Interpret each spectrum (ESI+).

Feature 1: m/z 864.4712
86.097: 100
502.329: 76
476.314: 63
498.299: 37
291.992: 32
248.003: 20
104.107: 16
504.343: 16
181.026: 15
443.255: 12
Fragments with one fitting formula: 104.107 C5H14NO+, 86.097 C5H12N+. Possible markers: 104.107 (choline). It comes off at 60.4 min.

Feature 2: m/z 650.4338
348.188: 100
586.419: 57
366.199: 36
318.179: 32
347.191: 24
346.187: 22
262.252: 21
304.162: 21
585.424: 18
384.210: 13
Losses from the precursor: CH2O2 + H2O to 586.419. It comes off at 60.2 min.

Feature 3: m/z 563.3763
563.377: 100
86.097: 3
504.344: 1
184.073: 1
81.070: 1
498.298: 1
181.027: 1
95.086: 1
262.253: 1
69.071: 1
Fragments with one fitting formula: 95.086 C7H11+, 86.097 C5H12N+, 81.070 C6H9+, 69.071 C5H9+. It comes off at 60.2 min.

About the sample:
Organism or sample type: Vulcanidas insolatus
Instrument: Q Exactive
Preparation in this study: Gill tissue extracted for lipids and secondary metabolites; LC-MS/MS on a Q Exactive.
Material: gill tissue
Project: Bathymodiolus comp
MassIVE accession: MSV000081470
